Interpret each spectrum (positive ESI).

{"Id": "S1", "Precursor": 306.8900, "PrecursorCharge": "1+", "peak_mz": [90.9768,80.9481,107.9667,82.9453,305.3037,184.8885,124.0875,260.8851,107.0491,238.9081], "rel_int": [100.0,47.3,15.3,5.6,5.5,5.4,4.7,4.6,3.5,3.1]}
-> Likely inorganic or metal-containing ion. It comes off at 5.9 min.

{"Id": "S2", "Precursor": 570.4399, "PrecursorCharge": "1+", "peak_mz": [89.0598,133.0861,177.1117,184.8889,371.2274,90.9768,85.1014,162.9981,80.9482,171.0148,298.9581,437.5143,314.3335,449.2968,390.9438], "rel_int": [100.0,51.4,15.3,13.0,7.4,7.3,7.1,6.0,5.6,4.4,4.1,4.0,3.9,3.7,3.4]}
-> Unassigned. It comes off at 9.3 min.

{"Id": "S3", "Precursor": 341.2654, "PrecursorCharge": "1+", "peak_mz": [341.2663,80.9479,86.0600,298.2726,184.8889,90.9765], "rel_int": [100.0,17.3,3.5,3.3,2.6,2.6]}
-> Ion formula C18H38NaO4+; adduct and structure open. Another ion of the same compound would help confirm this. It comes off at 9.2 min.

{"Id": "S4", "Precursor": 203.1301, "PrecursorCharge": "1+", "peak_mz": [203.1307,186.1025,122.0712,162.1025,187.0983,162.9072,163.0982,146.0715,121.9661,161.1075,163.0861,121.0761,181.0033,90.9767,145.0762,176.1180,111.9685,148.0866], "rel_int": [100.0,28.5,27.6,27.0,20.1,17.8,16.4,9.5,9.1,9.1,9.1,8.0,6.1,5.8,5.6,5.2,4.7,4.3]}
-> Candidate ion formulas, none certain: C11H15N4+ 0.83. The first would be C11H14N4 as [M+H]+. Under C11H15N4+: main product ions: 187.0983 C10H11N4+, 186.1025 C11H12N3+, 176.1180 C10H14N3+, 163.0982 C8H11N4+, 162.1025 C9H12N3+, 161.1075 C10H13N2+, 148.0866 C8H10N3+, 146.0715 C8H8N3+, 145.0762 C9H9N2+, 122.0712 C6H8N3+, 121.0761 C7H9N2+. Precursor loses NH3 to 186.1025. It comes off at 5.8 min.

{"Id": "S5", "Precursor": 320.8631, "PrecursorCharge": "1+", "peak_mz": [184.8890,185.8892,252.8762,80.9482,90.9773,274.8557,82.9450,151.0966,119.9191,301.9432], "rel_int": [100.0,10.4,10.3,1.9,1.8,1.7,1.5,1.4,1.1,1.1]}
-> Likely inorganic or metal-containing ion. It comes off at 9.3 min.

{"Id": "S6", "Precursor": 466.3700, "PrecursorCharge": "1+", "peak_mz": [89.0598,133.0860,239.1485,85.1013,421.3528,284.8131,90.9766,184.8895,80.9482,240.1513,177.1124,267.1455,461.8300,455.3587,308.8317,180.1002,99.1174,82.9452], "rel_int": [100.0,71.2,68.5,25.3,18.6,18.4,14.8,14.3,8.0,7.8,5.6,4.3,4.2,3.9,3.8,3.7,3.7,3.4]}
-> Unknown. It comes off at 9.4 min.

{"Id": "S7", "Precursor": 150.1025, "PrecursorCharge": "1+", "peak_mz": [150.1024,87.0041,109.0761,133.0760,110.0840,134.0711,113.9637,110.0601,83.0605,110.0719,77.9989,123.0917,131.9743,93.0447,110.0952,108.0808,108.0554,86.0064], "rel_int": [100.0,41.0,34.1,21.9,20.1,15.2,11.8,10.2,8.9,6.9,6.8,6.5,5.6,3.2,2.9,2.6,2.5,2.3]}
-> Ion formula C8H12N3+; adduct and structure open. It comes off at 5.8 min.
Annotated peaks: 150.1024 precursor | 134.0711 C7H8N3+ (CH4 lost) | 133.0760 C8H9N2+ (NH3 lost) | 123.0917 C7H11N2+ (HCN lost) | 110.0719 C5H8N3+ (C3H4 lost) | 109.0761 C6H9N2+ (C2H3N lost) | 108.0808 C7H10N+ (CH2N2 lost) | 108.0554 C5H6N3+ (C3H6 lost) | 93.0447 C5H5N2+ (C3H7N lost) | 83.0605 C4H7N2+ (C4H5N lost)

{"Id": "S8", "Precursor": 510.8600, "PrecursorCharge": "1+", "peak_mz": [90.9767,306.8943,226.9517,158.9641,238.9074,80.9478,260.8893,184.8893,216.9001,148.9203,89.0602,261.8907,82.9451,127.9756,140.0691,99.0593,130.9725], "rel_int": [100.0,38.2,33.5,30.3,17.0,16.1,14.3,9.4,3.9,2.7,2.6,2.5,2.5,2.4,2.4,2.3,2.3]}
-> Likely inorganic or metal-containing ion. It comes off at 9.8 min.

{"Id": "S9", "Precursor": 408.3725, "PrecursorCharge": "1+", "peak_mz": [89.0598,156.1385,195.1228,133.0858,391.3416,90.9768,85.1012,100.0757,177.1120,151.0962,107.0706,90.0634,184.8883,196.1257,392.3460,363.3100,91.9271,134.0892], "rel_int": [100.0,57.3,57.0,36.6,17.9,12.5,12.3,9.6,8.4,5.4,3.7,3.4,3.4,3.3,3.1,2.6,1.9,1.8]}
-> No annotation. It comes off at 9.5 min.

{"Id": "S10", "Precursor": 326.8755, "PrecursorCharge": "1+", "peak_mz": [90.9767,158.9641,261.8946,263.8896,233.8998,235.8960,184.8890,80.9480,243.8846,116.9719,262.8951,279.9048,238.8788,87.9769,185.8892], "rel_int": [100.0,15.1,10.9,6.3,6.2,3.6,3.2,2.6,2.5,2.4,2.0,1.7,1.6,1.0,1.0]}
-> Likely inorganic or metal-containing ion. It comes off at 9.8 min.

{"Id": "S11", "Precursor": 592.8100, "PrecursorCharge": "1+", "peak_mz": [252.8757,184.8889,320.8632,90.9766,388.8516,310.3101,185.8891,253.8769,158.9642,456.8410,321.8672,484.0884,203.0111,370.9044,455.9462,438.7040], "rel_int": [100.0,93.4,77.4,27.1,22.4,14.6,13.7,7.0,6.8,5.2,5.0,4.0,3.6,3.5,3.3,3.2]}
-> Likely inorganic or metal-containing ion. It comes off at 5.8 min.

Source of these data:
Instrument: Q Exactive
Run details: run type: blank
Project: ONR MouseStudy
Repository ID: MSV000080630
